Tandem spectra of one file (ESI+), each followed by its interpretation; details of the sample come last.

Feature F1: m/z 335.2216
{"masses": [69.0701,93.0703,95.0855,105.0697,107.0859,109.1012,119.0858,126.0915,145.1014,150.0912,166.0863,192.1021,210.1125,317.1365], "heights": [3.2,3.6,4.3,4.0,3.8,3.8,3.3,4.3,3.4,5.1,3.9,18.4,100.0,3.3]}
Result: Ion formula C20H31O4+; adduct and structure open. This scan alone may not settle the call. Much of the strong signal is not assigned to this ion. RT 3.5 min.

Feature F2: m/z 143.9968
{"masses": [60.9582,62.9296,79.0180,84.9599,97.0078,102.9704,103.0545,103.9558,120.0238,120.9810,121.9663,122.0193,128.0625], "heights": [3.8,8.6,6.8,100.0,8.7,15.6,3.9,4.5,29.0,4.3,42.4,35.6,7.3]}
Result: Likely inorganic or metal-containing ion. This scan alone may not settle the call. Estimated probability 0.78. RT 3.5 min.

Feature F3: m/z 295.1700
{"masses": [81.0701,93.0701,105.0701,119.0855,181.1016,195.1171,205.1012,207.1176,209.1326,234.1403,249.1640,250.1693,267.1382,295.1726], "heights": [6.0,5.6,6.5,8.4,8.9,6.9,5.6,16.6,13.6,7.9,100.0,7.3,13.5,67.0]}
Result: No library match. Candidate ion formulas, none certain: C20H23O2+ 0.77. If C20H23O2+: main product ions: 267.1382 C18H19O2+, 249.1640 C19H21+, 209.1326 C16H17+, 207.1176 C16H15+, 205.1012 C16H13+, 195.1171 C15H15+, 181.1016 C14H13+, 119.0855 C9H11+, 105.0701 C8H9+, 93.0701 C7H9+, 81.0701 C6H9+. Precursor loses C2H4 to 267.1382, CH2O2 to 249.1640. RT 3.5 min.

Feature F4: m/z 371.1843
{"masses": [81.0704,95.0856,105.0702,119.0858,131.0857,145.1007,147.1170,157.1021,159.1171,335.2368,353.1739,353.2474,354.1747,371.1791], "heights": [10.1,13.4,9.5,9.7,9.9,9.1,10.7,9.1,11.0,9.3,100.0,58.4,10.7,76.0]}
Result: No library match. Formula: undetermined. Precursor loses H2O to 353.1739. Small ions: 159.1171 C12H15+, 147.1170 C11H15+, 145.1007 C11H13+, 131.0857 C10H11+, 119.0858 C9H11+, 105.0702 C8H9+, 95.0856 C7H11+, 81.0704 C6H9+. RT 3.5 min.

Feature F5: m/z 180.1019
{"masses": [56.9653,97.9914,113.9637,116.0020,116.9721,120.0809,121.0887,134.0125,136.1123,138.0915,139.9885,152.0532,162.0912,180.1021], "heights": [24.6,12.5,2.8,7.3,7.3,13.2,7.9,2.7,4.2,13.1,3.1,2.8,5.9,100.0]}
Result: Ion formula C10H14NO2+; adduct and structure open. RT 3.5 min.

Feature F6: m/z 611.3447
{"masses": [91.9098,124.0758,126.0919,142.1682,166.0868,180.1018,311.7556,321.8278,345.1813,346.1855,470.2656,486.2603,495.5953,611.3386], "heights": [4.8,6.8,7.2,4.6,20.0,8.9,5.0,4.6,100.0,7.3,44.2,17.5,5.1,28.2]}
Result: Likely formula C33H46N4O7 ([M+H]+, ion C33H47N4O7+). Likely class: Tetrapyrroles and derivatives. Estimated probability 0.86. RT 3.5 min.
Ranked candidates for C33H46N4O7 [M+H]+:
- CCC1C(C=C2NC(Cc3[nH]c(CC4NC(=O)C(C(C)O)=C4C)c(C)c3CCC(=O)O)=C(CCC(=O)O)C2C)NC(=O)C1C, p=0.09
- CCC1C(CC2=NC(Cc3[nH]c(CC4NC(=O)C(CCO)=C4C)c(C)c3CCC(=O)O)C(CCC(=O)O)=C2C)NC(=O)C1C (in silico), p=0.07
- CCC1=C(C)C(Cc2[nH]c(Cc3[nH]c(CC4NC(=O)C(C)C4CCO)c(C)c3CCC(=O)O)c(CCC(=O)O)c2C)NC1=O (in silico), p=0.04
- none of these, p=0.80
Assigned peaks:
- 611.3386 precursor
- 486.2603 C26H36N3O6+ (C7H11NO lost)
- 470.2656 C26H36N3O5+ (C7H11NO2 lost)
- 345.1813 C19H25N2O4+
- 180.1018 C10H14NO2+
- 166.0868 C9H12NO2+
- 126.0919 C7H12NO+
- 124.0758 C7H10NO+

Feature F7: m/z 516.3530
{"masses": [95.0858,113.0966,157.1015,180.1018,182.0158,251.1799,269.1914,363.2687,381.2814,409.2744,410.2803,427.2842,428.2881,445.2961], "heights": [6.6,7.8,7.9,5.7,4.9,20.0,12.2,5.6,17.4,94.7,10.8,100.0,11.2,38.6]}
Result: Likely formula C27H46O8 ([M+NH4]+, ion C27H50NO8+). Likely class: Steroids and steroid derivatives. Estimated probability 0.87. RT 3.5 min.
Assigned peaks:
- 445.2961 C27H41O5+ (H9NO3 lost)
- 427.2842 C27H39O4+ (H11NO4 lost)
- 269.1914 C19H25O+
- 251.1799 C19H23+
- 180.1018 C10H14NO2+
- 157.1015 C12H13+
- 113.0966 C7H13O+
- 95.0858 C7H11+

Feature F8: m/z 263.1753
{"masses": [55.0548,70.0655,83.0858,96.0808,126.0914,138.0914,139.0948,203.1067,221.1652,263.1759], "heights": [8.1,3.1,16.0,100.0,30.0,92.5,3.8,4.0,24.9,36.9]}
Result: Ion formula probably C15H23N2O2+. Estimated probability 0.58. RT 3.5 min.
Assigned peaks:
- 263.1759 precursor
- 221.1652 C13H21N2O+ (C2H2O lost)
- 203.1067 C13H15O2+ (C2H8N2 lost)
- 138.0914 C8H12NO+ (C7H11NO lost)
- 126.0914 C7H12NO+ (C8H11NO lost)
- 96.0808 C6H10N+ (C9H13NO2 lost)
- 83.0858 C6H11+ (C9H12N2O2 lost)
- 55.0548 C4H7+

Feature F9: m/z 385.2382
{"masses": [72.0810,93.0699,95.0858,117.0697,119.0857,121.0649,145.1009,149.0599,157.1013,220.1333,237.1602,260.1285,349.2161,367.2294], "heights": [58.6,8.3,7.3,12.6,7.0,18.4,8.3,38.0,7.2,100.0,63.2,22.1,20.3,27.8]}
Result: Ion formula probably C24H33O4+. This scan alone may not settle the call. Much of the strong signal is not assigned to this ion. RT 3.5 min.

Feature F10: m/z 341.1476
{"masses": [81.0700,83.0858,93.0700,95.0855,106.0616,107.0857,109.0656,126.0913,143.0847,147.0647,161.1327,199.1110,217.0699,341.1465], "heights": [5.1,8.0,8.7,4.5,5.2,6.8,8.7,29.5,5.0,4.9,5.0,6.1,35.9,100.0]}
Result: Ion formula probably C17H22N2NaO4+. This scan alone may not settle the call. Estimated probability 0.72. RT 3.5 min.
Assigned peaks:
- 341.1465 precursor
- 199.1110 C14H15O+ (C3H7N2NaO3 lost)
- 161.1327 C12H17+ (C5H5N2NaO4 lost)
- 147.0647 C6H11O4+ (C11H11N2Na lost)
- 143.0847 C11H11+ (C6H11N2NaO4 lost)
- 126.0913 C7H12NO+
- 109.0656 C7H9O+
- 107.0857 C8H11+
- 95.0855 C7H11+
- 93.0700 C7H9+
- 83.0858 C6H11+
- 81.0700 C6H9+

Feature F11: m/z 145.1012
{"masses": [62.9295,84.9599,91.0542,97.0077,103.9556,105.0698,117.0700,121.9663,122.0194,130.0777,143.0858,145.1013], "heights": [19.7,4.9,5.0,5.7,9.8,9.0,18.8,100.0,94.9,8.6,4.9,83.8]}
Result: Ion formula C11H13+; adduct and structure open. This scan alone may not settle the call. Much of the strong signal is not assigned to this ion. RT 3.5 min.

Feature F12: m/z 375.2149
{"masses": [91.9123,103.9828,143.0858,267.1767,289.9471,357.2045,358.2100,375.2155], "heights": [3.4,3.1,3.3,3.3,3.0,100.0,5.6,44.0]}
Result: Tentatively Prostaglandin E2, CCCCCC(O)C=CC1C(O)CC(=O)C1CC=CCCCC(=O)O or a related isomer (C20H32O5, [M+Na]+). Estimated probability 0.59. RT 3.6 min.
Ranked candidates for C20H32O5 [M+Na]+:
- Prostaglandin E2, CCCCCC(O)C=CC1C(O)CC(=O)C1CC=CCCCC(=O)O, p=0.34
- PGI2, CCCCCC(O)C=CC1C(O)CC2OC(=CCCCC(=O)O)CC21, p=0.27
- Prostaglandin H2, CCCCCC(O)C=CC1C2CC(OO2)C1CC=CCCCC(=O)O, p=0.08
- none of these, p=0.31
Assigned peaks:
- 375.2155 precursor
- 357.2045 C20H30NaO4+ (H2O lost)

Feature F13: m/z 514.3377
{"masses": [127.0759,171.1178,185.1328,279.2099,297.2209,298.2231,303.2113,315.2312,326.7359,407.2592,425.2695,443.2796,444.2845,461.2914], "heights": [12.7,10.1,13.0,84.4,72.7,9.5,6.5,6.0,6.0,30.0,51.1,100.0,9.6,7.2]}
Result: Likely formula C27H44O8 ([M+NH4]+, ion C27H48NO8+). Estimated probability 0.76. RT 3.6 min.
Assigned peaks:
- 461.2914 C27H41O6+ (2 H2O + NH3 lost)
- 443.2796 C27H39O5+ (H9NO3 lost)
- 425.2695 C27H37O4+ (H11NO4 lost)
- 279.2099 C21H27+
- 185.1328 C14H17+
- 171.1178 C13H15+
- 127.0759 C7H11O2+

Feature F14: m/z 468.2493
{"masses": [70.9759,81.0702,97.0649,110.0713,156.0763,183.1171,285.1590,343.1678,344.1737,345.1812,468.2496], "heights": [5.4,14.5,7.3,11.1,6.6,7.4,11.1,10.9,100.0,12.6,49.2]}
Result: Ion formula probably C26H34N3O5+. May be an in-source fragment. Estimated probability 0.64. RT 3.6 min.
Assigned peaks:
- 468.2496 precursor
- 345.1812 C19H25N2O4+ (C7H9NO lost)
- 344.1737 C19H24N2O4+•
- 285.1590 C17H21N2O2+ (C9H13NO3 lost)
- 183.1171 C14H15+
- 156.0763 C6H10N3O2+
- 110.0713 C5H8N3+
- 97.0649 C6H9O+
- 81.0702 C6H9+

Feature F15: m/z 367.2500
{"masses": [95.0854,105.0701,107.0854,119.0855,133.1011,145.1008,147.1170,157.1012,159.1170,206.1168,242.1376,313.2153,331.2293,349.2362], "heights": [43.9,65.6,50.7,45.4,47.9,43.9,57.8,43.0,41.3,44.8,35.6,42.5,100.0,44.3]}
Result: Likely formula C21H34O5 ([M+H]+, ion C21H35O5+). Likely class: Steroids and steroid derivatives. Estimated probability 0.94. RT 3.6 min.
Ranked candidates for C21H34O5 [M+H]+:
- Cortolone, CC12CCC(O)CC1CCC1C2C(=O)CC2(C)C1CCC2(O)C(O)CO, p=0.19
- CC12CC(=O)C3C(CCC4C(O)C(O)CCC43C)C1CCC2C(O)CO (in silico), p=0.03
- none of these, p=0.78
Assigned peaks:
- 349.2362 C21H33O4+ (H2O lost)
- 313.2153 C21H29O2+ (3 H2O lost)
- 159.1170 C12H15+
- 157.1012 C12H13+
- 147.1170 C11H15+
- 145.1008 C11H13+
- 133.1011 C10H13+
- 119.0855 C9H11+
- 107.0854 C8H11+
- 105.0701 C8H9+
- 95.0854 C7H11+

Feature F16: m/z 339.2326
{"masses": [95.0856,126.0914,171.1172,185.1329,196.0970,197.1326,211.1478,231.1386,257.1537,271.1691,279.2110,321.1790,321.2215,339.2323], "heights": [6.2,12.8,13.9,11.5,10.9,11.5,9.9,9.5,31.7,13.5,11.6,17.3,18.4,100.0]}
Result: Ion formula probably C23H31O2+. This scan alone may not settle the call. Estimated probability 0.82. RT 3.6 min.
Ranked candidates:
- Rostafuroxin, CC12CCC(O)CC1CCC1C2CCC2(C)C(O)(c3ccoc3)CCC12O as [M+H-2H2O]+, p=0.08
- C=C1C=C2CCC3C(=CCC4(C)C3CCC43CCC(=O)O3)C2(C)CC1 as [M+H]+, p=0.07
- C=C1C=C2CC(C)C3C(=CCC4C3CCC43CCC(=O)O3)C2(C)CC1 as [M+H]+, p=0.06
- CC(=CC1(C)C(c2ccccc2)C=C(C)C2C(C)CC(C)C21)C(=O)O as [M+H]+, p=0.03
- none of these, p=0.76
Assigned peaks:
- 339.2323 precursor
- 321.2215 C23H29O+ (H2O lost)
- 279.2110 C21H27+ (C2H4O2 lost)
- 271.1691 C18H23O2+ (C5H8 lost)
- 257.1537 C17H21O2+ (C6H10 lost)
- 231.1386 C15H19O2+ (C8H12 lost)
- 211.1478 C16H19+ (C7H12O2 lost)
- 197.1326 C15H17+ (C8H14O2 lost)
- 185.1329 C14H17+ (C9H14O2 lost)
- 171.1172 C13H15+ (C10H16O2 lost)
- 95.0856 C7H11+

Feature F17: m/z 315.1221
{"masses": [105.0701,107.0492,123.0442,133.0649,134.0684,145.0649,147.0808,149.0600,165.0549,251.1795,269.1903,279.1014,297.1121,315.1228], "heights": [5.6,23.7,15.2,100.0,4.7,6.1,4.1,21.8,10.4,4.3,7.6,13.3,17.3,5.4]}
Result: Tentatively 6-Hydroxyenterolactone, O=C1OCC(Cc2cccc(O)c2)C1Cc1cc(O)ccc1O or a related isomer (C18H18O5, [M+H]+). Likely class: Furanoid lignans. Estimated probability 0.52. RT 3.6 min.
Ranked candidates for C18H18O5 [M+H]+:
- 5-Hydroxyenterolactone, O=C1OCC(Cc2cccc(O)c2)C1Cc1cc(O)cc(O)c1, p=0.26
- 4'-Hydroxyenterolactone, O=C1OCC(Cc2ccc(O)c(O)c2)C1Cc1cccc(O)c1, p=0.10
- 4-Hydroxyenterolactone, O=C1OCC(Cc2cccc(O)c2)C1Cc1ccc(O)c(O)c1, p=0.08
- 6'-Hydroxyenterolactone, O=C1OCC(Cc2cc(O)ccc2O)C1Cc1cccc(O)c1, p=0.04
- 6-Hydroxyenterolactone, O=C1OCC(Cc2cccc(O)c2)C1Cc1cc(O)ccc1O, p=0.04
- none of these, p=0.48
Assigned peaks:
- 315.1228 precursor
- 297.1121 C18H17O4+ (H2O lost)
- 279.1014 C18H15O3+ (2 H2O lost)
- 165.0549 C9H9O3+ (C9H10O2 lost)
- 149.0600 C9H9O2+ (C9H10O3 lost)
- 147.0808 C10H11O+ (C8H8O4 lost)
- 145.0649 C10H9O+ (C8H10O4 lost)
- 133.0649 C9H9O+ (C9H10O4 lost)
- 123.0442 C7H7O2+ (C11H12O3 lost)
- 107.0492 C7H7O+
- 105.0701 C8H9+

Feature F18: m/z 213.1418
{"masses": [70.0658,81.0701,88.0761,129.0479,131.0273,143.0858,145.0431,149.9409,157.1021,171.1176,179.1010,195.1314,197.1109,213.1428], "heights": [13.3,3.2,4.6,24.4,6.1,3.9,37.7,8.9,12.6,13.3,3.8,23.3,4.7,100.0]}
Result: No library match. Formula: undetermined. Precursor loses H2O to 195.1314. Small ions: 81.0701 C6H9+, 70.0658 C4H8N+. Often a marker: 70.0658 (proline immonium); isomers are possible. RT 3.6 min.

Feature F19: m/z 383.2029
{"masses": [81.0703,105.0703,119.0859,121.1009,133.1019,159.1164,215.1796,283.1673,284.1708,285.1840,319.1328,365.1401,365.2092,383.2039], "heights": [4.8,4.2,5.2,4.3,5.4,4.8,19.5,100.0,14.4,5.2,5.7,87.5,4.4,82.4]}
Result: Ion formula probably C18H32NaO7+. This scan alone may not settle the call. Estimated probability 0.58. RT 3.6 min.
Assigned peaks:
- 383.2039 precursor
- 215.1796 C16H23+ (C2H9NaO7 lost)
- 159.1164 C12H15+
- 133.1019 C10H13+
- 121.1009 C9H13+
- 119.0859 C9H11+
- 105.0703 C8H9+
- 81.0703 C6H9+

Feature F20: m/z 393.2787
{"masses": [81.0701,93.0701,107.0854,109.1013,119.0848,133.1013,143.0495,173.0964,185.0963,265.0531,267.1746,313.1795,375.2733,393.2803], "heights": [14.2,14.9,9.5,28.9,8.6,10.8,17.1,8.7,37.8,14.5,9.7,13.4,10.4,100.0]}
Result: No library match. Candidate ion formulas, none certain: C27H37O2+ 0.40. Small ions: 133.1013 C10H13+, 109.1013 C8H13+, 107.0854 C8H11+, 93.0701 C7H9+, 81.0701 C6H9+. RT 3.6 min.

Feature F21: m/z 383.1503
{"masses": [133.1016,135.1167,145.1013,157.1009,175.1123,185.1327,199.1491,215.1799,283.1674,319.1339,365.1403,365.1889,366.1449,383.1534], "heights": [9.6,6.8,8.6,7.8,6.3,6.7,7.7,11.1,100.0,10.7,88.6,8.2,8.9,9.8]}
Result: Ion formula probably C17H28NaO6S+. Estimated probability 0.64. RT 3.6 min.
Assigned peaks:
- 383.1534 precursor
- 365.1403 C17H26NaO5S+ (H2O lost)
- 319.1339 C16H24NaO3S+ (CH2O2 + H2O lost)
- 215.1799 C16H23+ (CH5NaO6S lost)
- 199.1491 C15H19+ (C2H9NaO6S lost)
- 185.1327 C14H17+ (C3H11NaO6S lost)
- 175.1123 C12H15O+
- 157.1009 C12H13+
- 145.1013 C11H13+
- 135.1167 C10H15+
- 133.1016 C10H13+

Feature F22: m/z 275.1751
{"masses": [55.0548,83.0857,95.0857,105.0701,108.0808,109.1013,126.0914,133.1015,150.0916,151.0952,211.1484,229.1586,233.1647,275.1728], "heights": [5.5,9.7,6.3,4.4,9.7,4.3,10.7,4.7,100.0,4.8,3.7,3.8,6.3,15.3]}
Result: Likely formula C16H22N2O2 ([M+H]+, ion C16H23N2O2+). Estimated probability 0.70. RT 3.7 min.
Assigned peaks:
- 275.1728 precursor
- 233.1647 C14H21N2O+ (C2H2O lost)
- 150.0916 C9H12NO+ (C7H11NO lost)
- 133.1015 C10H13+ (C6H10N2O2 lost)
- 126.0914 C7H12NO+ (C9H11NO lost)
- 109.1013 C8H13+ (C8H10N2O2 lost)
- 108.0808 C7H10N+ (C9H13NO2 lost)
- 105.0701 C8H9+ (C8H14N2O2 lost)
- 95.0857 C7H11+ (C9H12N2O2 lost)
- 83.0857 C6H11+ (C10H12N2O2 lost)
- 55.0548 C4H7+

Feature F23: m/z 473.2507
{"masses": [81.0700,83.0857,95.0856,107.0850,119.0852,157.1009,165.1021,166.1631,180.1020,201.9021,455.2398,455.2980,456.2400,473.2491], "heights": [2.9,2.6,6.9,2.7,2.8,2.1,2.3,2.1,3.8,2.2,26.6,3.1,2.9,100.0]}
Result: Ion formula probably C25H38NaO7+. Estimated probability 0.84. RT 3.7 min.
Assigned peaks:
- 473.2491 precursor
- 455.2398 C25H36NaO6+ (H2O lost)
- 157.1009 C12H13+
- 119.0852 C9H11+
- 107.0850 C8H11+
- 95.0856 C7H11+
- 83.0857 C6H11+
- 81.0700 C6H9+

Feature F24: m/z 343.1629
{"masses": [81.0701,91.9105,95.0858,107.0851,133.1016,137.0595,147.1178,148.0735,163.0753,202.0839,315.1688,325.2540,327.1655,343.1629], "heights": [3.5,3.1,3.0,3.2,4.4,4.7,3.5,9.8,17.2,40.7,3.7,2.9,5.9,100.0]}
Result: Likely formula C17H24N2O4 ([M+Na]+, ion C17H24N2NaO4+). This ion alone may not settle the call. Estimated probability 0.85. RT 3.7 min.
Assigned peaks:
- 343.1629 precursor
- 315.1688 C16H24N2NaO3+ (CO lost)
- 202.0839 C10H13NNaO2+ (C7H11NO2 lost)
- 163.0753 C10H11O2+ (C7H13N2NaO2 lost)
- 148.0735 C7H11NNaO+ (C10H13NO3 lost)
- 147.1178 C11H15+ (C6H9N2NaO4 lost)
- 137.0595 C8H9O2+
- 133.1016 C10H13+
- 107.0851 C8H11+
- 95.0858 C7H11+
- 81.0701 C6H9+

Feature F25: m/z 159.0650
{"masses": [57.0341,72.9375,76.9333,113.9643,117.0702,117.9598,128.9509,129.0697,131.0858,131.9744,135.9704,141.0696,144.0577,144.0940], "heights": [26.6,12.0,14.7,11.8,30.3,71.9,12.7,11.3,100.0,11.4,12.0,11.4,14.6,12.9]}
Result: Ion formula probably C7H11O4+. This scan alone may not settle the call. RT 3.7 min.

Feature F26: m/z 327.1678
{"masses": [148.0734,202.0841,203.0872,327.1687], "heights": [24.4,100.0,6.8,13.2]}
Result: Ion formula probably C17H24N2NaO3+. Estimated probability 0.69. RT 3.7 min.
Assigned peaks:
- 327.1687 precursor
- 202.0841 C10H13NNaO2+ (C7H11NO lost)
- 148.0734 C7H11NNaO+ (C10H13NO2 lost)

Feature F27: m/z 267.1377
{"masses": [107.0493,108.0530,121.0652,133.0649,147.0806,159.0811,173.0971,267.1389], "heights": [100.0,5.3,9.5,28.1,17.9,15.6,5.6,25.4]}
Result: Likely formula C18H18O2 ([M+H]+, ion C18H19O2+). Estimated probability 0.78. RT 3.7 min.
Ranked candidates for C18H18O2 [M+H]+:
- 4b,5,6,10b,11,12-hexahydrochrysene-2,8-diol, Oc1ccc2c(c1)CCC1c3ccc(O)cc3CCC21, p=0.08
- Oc1ccc2c(c1)CCC1(C2)Cc2ccc(O)cc2C1, p=0.05
- Oc1ccc2c(c1)CC1(CC2)Cc2ccc(O)cc2C1, p=0.04
- none of these, p=0.83
Assigned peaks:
- 267.1389 precursor
- 173.0971 C12H13O+ (C6H6O lost)
- 159.0811 C11H11O+ (C7H8O lost)
- 147.0806 C10H11O+ (C8H8O lost)
- 133.0649 C9H9O+ (C9H10O lost)
- 121.0652 C8H9O+ (C10H10O lost)
- 107.0493 C7H7O+ (C11H12O lost)

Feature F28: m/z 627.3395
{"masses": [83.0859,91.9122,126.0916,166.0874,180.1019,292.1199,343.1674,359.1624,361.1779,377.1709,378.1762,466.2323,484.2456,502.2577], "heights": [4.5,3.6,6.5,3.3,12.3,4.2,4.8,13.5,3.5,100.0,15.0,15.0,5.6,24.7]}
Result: Ion formula probably C33H47N4O8+. Estimated probability 0.63. RT 3.7 min.
Assigned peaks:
- 502.2577 C31H36NO5+ (C2H11N3O3 lost)
- 484.2456 C26H34N3O6+ (C7H13NO2 lost)
- 466.2323 C26H32N3O5+ (C7H15NO3 lost)
- 377.1709 C19H25N2O6+
- 359.1624 C22H21N3O2+•
- 180.1019 C10H14NO2+
- 126.0916 C7H12NO+
- 83.0859 C6H11+

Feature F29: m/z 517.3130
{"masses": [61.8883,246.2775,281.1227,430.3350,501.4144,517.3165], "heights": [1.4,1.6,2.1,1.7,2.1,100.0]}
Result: Ion formula probably C28H46NaO7+. This scan alone may not settle the call. RT 3.7 min.

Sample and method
Sample origin: Rattus norvegicus
Instrument: Q Exactive
Preparation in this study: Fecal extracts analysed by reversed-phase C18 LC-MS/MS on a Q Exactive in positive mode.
Setting: normal light-dark cycle
Material: feces
Treatment: prebiotic diet
Title: ONR Primary - Rat - fecal
Tags: ONR, Stool, metabolomics, sleep, GNPS
